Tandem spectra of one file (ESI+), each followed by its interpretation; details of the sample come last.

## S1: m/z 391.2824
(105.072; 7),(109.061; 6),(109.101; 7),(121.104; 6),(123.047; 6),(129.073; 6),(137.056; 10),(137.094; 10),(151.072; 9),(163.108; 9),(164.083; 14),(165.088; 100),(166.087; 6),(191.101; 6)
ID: Ion formula probably C24H39O4+. This scan alone may not settle the call. Much of the strong signal is not assigned to this ion. RT 7.5 min.

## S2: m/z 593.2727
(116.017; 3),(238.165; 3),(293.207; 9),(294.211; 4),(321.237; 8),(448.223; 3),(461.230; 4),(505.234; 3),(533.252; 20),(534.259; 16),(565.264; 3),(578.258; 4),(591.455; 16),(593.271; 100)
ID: Mass differences fit C2H4O2 to 533.252, C5H8O4 to 461.230. Formula: undetermined. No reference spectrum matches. RT 8.6 min.

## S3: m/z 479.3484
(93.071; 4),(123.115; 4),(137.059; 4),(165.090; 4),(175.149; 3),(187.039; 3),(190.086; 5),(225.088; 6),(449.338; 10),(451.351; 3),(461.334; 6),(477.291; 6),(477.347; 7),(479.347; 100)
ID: Mass differences fit CH2O to 449.338. Small ions: 93.071 C7H9+. Formula: undetermined. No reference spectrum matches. RT 8.8 min.

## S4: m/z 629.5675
(135.116; 11) = C10H15+,(143.106; 8) = C8H15O2+,(149.131; 12) = C11H17+,(153.125; 7),(163.145; 10),(177.162; 8) = C13H21+,(191.177; 8),(199.170; 7) = C12H23O2+,(247.240; 56) = C18H31+,(248.243; 8),(265.250; 82) = C18H33O+,(266.254; 14),(297.276; 100),(298.280; 23)
ID: Composition C38H77O6+; not identified further. Likely class: Fatty Acyls. RT 8.4 min.

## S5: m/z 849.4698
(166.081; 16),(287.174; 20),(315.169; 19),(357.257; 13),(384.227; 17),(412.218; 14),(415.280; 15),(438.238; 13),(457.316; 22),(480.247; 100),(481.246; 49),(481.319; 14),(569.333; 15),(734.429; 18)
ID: Formula: undetermined. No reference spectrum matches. RT 6.2 min.

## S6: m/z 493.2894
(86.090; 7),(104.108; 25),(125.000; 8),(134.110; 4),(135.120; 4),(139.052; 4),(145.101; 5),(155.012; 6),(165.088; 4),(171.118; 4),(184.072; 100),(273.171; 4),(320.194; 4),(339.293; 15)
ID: Small ions: 145.101 C11H13+, 104.108 C5H14NO+. Commonly read as 104.108 (choline), though other structures fit. Formula: undetermined. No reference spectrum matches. RT 6.8 min.

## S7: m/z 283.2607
(77.038; 33) = C6H5+,(79.056; 21),(81.070; 29) = C6H9+,(83.085; 16) = C6H11+,(91.054; 54) = C7H7+,(93.069; 100) = C7H9+,(95.086; 67) = C7H11+,(97.066; 32) = C6H9O+,(105.069; 17) = C8H9+,(107.085; 90) = C8H11+,(111.080; 22) = C7H11O+,(121.098; 20),(135.115; 17),(136.120; 18)
ID: Ion C18H35O2+, likely [M+H]+ of C18H34O2; structure open. RT 7.4 min.

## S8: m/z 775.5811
(149.126; 6),(185.127; 5),(282.281; 6),(301.136; 5),(302.141; 5),(359.290; 7) = C22H40NaO2+,(365.258; 5),(398.238; 5),(399.248; 35) = C23H36NaO4+,(399.285; 100) = C24H40NaO3+,(400.280; 23),(401.293; 5),(429.309; 6) = C29H42NaO+,(481.358; 5)
ID: Ion formula probably C48H80NaO6+. RT 7.2 min.

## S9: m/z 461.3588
(109.100; 6) = C8H13+,(119.086; 6) = C9H11+,(121.100; 7) = C9H13+,(137.132; 6) = C10H17+,(149.096; 11) = C10H13O+,(165.091; 100) = C10H13O2+,(166.094; 11),(173.096; 10) = C12H13O+,(177.087; 10),(189.082; 7),(191.105; 9) = C12H15O2+,(203.106; 12) = C13H15O2+,(203.141; 12) = C14H19O+,(205.121; 26) = C13H17O2+
ID: Ion formula probably C29H49O4+. Likely class: Prenol lipids. RT 8.3 min.
Ranked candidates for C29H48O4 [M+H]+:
0.40 13'-carboxy-alpha-tocopherol, Cc1c(C)c2c(c(C)c1O)CCC(C)(CCCC(C)CCCC(C)CCCC(C)C(=O)O)O2
0.60 not listed

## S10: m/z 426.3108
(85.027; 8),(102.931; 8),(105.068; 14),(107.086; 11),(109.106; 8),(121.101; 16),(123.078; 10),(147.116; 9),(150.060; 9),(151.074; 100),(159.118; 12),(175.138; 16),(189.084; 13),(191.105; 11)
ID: Small ions: 159.118 C12H15+, 147.116 C11H15+, 107.086 C8H11+. Formula: undetermined. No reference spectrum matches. RT 8.2 min.

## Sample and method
Source: Mus musculus
Instrument: maXis
Preparation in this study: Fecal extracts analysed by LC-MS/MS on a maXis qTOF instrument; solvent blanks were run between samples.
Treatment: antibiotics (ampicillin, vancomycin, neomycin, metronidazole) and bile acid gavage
Time: before antibiotics
Material: feces
Method: maXis qTOF, LC-MS/MS
Project: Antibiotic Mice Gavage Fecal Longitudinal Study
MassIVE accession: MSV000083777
